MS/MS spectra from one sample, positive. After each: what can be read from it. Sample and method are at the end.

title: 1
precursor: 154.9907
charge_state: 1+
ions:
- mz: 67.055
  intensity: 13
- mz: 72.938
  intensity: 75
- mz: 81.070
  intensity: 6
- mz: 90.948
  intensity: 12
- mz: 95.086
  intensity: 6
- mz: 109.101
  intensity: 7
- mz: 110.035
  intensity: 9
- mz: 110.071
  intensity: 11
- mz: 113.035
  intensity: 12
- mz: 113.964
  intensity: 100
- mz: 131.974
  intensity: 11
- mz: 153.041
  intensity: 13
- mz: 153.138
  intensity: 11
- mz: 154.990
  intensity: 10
Probably not a sample metabolite as such: iron adduct ion, FeC4H7N2O+. Retention time: 2.7 min.

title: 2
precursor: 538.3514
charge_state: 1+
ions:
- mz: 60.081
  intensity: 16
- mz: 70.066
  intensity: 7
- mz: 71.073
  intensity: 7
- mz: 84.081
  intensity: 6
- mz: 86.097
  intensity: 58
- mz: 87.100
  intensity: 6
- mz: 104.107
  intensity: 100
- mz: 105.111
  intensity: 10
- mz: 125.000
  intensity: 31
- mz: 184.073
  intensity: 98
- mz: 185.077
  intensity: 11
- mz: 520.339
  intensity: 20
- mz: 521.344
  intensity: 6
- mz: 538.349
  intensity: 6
Probably LPC 18:1;O, C26H52NO8P, as [M+H]+. Retention time: 2.8 min.
Peak formulas, by exact mass: 60.081 C3H10N+; 70.066 C4H8N+; 84.081 C5H10N+; 86.097 C5H12N+; 104.107 C5H14NO+; 125.000 C2H6O4P+; 184.073 C5H15NO4P+; 520.339 C26H51NO7P+ loss of H2O; 538.349 precursor

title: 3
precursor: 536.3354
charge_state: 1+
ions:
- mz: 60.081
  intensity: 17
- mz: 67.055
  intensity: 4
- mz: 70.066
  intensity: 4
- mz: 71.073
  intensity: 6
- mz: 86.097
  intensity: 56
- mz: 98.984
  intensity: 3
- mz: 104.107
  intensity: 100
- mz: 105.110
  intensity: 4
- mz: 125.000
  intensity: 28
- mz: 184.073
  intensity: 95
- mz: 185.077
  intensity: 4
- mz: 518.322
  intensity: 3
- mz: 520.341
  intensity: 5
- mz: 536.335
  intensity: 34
C26H51NO8P+; most likely C26H50NO8P as [M+H]+. No structure assigned. Retention time: 2.8 min.
Peak formulas, by exact mass: 60.081 C3H10N+; 70.066 C4H8N+; 86.097 C5H12N+; 104.107 C5H14NO+; 125.000 C2H6O4P+; 184.073 C5H15NO4P+; 536.335 precursor

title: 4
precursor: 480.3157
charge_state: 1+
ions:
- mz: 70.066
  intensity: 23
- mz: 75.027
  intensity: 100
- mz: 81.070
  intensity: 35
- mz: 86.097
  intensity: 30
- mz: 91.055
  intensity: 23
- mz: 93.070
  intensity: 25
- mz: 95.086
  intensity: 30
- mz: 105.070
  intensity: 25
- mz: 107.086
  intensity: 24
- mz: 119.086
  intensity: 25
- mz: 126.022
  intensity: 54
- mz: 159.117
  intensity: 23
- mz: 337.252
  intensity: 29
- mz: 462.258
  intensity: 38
C27H46NO4S+; most likely C27H45NO4S as [M+H]+. No structure assigned. Class: Steroids and steroid derivatives. This scan alone may not settle the call. Retention time: 2.7 min.
Peak formulas, by exact mass: 70.066 C4H8N+; 75.027 C3H7S+; 81.070 C6H9+; 86.097 C5H12N+; 91.055 C7H7+; 93.070 C7H9+; 95.086 C7H11+; 105.070 C8H9+; 107.086 C8H11+; 119.086 C9H11+; 126.022 C2H8NO3S+; 159.117 C12H15+
Ranked candidates for C27H45NO4S [M+H]+: CSCCNC(=O)CCC(C)C1CCC2C3C(O)CC4CC(O)CCC4(C)C3CC(=O)C12C (in silico) 0.18; not listed 0.82

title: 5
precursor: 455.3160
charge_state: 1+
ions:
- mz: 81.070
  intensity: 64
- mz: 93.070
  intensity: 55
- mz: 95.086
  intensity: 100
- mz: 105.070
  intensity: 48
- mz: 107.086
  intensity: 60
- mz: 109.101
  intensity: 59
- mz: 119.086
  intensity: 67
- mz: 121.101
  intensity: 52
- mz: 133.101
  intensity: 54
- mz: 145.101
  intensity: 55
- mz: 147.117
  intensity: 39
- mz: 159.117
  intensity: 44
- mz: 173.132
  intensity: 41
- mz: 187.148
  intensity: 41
Small ions: 173.132 C13H17+, 159.117 C12H15+, 147.117 C11H15+, 145.101 C11H13+, 133.101 C10H13+, 121.101 C9H13+, 119.086 C9H11+, 109.101 C8H13+, 107.086 C8H11+, 105.070 C8H9+, 95.086 C7H11+, 93.070 C7H9+, 81.070 C6H9+. No formula scored well. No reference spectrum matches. Retention time: 2.8 min.

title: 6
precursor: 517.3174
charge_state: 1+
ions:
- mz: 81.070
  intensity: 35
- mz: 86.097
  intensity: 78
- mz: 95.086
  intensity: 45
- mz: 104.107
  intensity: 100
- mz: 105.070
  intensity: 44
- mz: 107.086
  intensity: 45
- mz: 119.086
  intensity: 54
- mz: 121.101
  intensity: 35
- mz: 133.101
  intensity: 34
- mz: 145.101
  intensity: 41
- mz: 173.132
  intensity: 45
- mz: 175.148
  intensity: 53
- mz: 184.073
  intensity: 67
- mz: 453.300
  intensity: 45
Small ions: 173.132 C13H17+, 145.101 C11H13+, 133.101 C10H13+, 121.101 C9H13+, 119.086 C9H11+, 107.086 C8H11+, 105.070 C8H9+, 104.107 C5H14NO+, 95.086 C7H11+, 86.097 C5H12N+, 81.070 C6H9+. Often a marker: 104.107 (choline); isomers are possible. No formula scored well. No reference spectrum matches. Retention time: 2.7 min.

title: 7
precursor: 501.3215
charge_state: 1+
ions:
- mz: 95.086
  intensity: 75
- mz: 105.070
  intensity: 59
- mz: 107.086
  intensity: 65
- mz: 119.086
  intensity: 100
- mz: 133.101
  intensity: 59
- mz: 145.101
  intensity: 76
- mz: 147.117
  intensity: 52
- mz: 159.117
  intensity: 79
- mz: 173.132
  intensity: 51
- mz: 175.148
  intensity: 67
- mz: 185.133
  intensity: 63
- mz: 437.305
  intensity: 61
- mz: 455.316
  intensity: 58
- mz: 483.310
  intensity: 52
Mass differences fit CH2O2 to 455.316, CH2O2 + H2O to 437.305. Small ions: 173.132 C13H17+, 159.117 C12H15+, 147.117 C11H15+, 145.101 C11H13+, 133.101 C10H13+, 119.086 C9H11+, 107.086 C8H11+, 105.070 C8H9+, 95.086 C7H11+. No formula scored well. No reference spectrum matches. Retention time: 2.8 min.

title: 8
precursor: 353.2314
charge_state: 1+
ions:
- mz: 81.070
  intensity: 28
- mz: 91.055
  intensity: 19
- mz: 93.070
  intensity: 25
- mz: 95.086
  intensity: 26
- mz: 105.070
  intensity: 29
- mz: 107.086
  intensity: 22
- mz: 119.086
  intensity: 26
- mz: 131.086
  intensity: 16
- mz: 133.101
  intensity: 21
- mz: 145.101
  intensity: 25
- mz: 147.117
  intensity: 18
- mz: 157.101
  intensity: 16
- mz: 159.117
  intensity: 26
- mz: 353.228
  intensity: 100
Small ions: 159.117 C12H15+, 157.101 C12H13+, 147.117 C11H15+, 145.101 C11H13+, 133.101 C10H13+, 131.086 C10H11+, 119.086 C9H11+, 107.086 C8H11+, 105.070 C8H9+, 95.086 C7H11+, 93.070 C7H9+, 91.055 C7H7+, 81.070 C6H9+. Often a marker: 91.055 (benzyl or tropylium); isomers are possible. No formula scored well. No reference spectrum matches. Retention time: 2.7 min.

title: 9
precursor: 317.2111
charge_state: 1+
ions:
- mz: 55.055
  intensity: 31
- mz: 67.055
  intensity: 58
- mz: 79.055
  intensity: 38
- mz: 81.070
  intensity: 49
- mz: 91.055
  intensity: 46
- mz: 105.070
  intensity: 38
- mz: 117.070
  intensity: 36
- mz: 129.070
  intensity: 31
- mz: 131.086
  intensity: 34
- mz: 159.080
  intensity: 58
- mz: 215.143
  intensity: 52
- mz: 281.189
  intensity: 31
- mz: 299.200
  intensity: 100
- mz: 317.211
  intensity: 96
Ion formula C20H29O3+; adduct and structure open. Retention time: 2.8 min.
Peak formulas, by exact mass: 55.055 C4H7+; 67.055 C5H7+; 79.055 C6H7+; 81.070 C6H9+; 91.055 C7H7+; 105.070 C8H9+; 117.070 C9H9+; 129.070 C10H9+; 131.086 C10H11+; 159.080 C11H11O+; 317.211 precursor
Ranked candidates: 15-deoxy-PGJ2, CCCCCC=CC=C1C(=O)C=CC1CC=CCCCC(=O)O as [M+H]+ 0.30; delta-12-PGJ2 (LMFA03010020), CCCCCC(O)CC=C1C(=O)C=CC1CC=CCCCC(=O)O as [M+H-H2O]+ 0.11; 15-deoxy-Delta(12,14)-prostaglandin A2, CCCCCC=CC=C1C=CC(=O)C1CC=CCCCC(=O)O as [M+H]+ 0.09; not listed 0.50

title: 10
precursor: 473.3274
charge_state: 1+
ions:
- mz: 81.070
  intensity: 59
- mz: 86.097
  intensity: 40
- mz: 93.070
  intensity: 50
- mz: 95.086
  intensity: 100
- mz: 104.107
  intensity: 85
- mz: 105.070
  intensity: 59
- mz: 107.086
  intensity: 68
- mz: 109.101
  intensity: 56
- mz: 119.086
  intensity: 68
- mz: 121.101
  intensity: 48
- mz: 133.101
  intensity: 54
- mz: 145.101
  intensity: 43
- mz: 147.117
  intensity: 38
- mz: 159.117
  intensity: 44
Small ions: 159.117 C12H15+, 147.117 C11H15+, 145.101 C11H13+, 133.101 C10H13+, 121.101 C9H13+, 119.086 C9H11+, 109.101 C8H13+, 107.086 C8H11+, 105.070 C8H9+, 104.107 C5H14NO+, 95.086 C7H11+, 93.070 C7H9+, 86.097 C5H12N+, 81.070 C6H9+. Often a marker: 104.107 (choline); isomers are possible. Ranked ion formulas (unconfirmed): C30H41N4O+, score 0.14. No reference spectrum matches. Retention time: 2.7 min.

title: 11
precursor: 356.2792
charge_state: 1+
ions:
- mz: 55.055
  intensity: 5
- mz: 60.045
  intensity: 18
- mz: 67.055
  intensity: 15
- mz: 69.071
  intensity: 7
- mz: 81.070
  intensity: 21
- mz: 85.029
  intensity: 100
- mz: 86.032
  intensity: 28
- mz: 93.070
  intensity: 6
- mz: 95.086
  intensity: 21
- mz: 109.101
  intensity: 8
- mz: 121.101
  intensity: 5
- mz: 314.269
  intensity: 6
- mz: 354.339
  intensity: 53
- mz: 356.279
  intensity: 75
Best ion formula, uncertain: C20H38NO4+. Retention time: 2.8 min.
Peak formulas, by exact mass: 55.055 C4H7+; 60.045 C2H6NO+; 67.055 C5H7+; 69.071 C5H9+; 81.070 C6H9+; 85.029 C4H5O2+; 93.070 C7H9+; 95.086 C7H11+; 109.101 C8H13+; 121.101 C9H13+; 314.269 C18H36NO3+ loss of C2H2O; 356.279 precursor

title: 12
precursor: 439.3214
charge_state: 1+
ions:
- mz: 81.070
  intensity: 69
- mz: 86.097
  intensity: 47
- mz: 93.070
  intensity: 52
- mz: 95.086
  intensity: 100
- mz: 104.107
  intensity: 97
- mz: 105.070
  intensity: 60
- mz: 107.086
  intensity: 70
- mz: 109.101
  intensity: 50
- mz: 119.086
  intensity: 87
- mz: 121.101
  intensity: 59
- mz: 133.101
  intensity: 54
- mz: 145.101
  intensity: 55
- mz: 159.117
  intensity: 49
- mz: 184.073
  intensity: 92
Small ions: 159.117 C12H15+, 145.101 C11H13+, 133.101 C10H13+, 121.101 C9H13+, 119.086 C9H11+, 109.101 C8H13+, 107.086 C8H11+, 105.070 C8H9+, 104.107 C5H14NO+, 95.086 C7H11+, 93.070 C7H9+, 86.097 C5H12N+, 81.070 C6H9+. Often a marker: 104.107 (choline); isomers are possible. No formula scored well. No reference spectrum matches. Retention time: 2.7 min.

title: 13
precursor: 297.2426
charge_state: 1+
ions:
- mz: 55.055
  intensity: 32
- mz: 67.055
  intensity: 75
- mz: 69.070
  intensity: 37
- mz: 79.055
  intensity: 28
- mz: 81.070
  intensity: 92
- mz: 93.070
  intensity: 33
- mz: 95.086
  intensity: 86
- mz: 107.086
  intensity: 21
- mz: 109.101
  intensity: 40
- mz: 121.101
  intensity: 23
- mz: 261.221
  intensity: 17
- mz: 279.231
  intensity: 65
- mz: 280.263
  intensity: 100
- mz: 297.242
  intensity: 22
Ion formula C18H33O3+; adduct and structure open. Retention time: 2.8 min.
Peak formulas, by exact mass: 55.055 C4H7+; 67.055 C5H7+; 69.070 C5H9+; 79.055 C6H7+; 81.070 C6H9+; 93.070 C7H9+; 95.086 C7H11+; 107.086 C8H11+; 109.101 C8H13+; 121.101 C9H13+; 261.221 C18H29O+ loss of 2 H2O; 279.231 C18H31O2+ loss of H2O; 297.242 precursor

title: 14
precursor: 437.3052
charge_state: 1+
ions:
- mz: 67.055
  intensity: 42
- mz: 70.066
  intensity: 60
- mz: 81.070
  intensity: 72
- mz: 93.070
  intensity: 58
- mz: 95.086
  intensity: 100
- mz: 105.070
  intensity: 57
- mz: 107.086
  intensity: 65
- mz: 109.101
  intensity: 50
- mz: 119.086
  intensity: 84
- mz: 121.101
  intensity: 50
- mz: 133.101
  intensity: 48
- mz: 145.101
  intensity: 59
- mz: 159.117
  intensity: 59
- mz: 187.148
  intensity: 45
Small ions: 159.117 C12H15+, 145.101 C11H13+, 133.101 C10H13+, 121.101 C9H13+, 119.086 C9H11+, 109.101 C8H13+, 107.086 C8H11+, 105.070 C8H9+, 95.086 C7H11+, 93.070 C7H9+, 81.070 C6H9+, 70.066 C4H8N+, 67.055 C5H7+. Often a marker: 70.066 (proline immonium); isomers are possible. No formula scored well. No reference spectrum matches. Retention time: 2.8 min.

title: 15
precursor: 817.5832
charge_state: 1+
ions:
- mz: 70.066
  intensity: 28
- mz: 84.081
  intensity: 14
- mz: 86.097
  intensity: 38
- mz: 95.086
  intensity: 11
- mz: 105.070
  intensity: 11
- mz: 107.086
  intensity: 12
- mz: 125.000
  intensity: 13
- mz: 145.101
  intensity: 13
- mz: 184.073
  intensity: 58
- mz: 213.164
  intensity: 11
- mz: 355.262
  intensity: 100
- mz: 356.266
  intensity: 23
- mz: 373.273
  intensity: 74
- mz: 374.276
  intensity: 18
Small ions: 145.101 C11H13+, 107.086 C8H11+, 105.070 C8H9+, 95.086 C7H11+, 86.097 C5H12N+, 84.081 C5H10N+, 70.066 C4H8N+. Often a marker: 70.066 (proline immonium); isomers are possible. No formula scored well. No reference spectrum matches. Retention time: 2.7 min.

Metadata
Organism: Mus musculus
Mass spectrometer: Q Exactive Plus
Material: large intestine tissue
Treatment: benznidazole
Health: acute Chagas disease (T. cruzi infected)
Time: 10 days of treatment
Intestine segment position: B
Project: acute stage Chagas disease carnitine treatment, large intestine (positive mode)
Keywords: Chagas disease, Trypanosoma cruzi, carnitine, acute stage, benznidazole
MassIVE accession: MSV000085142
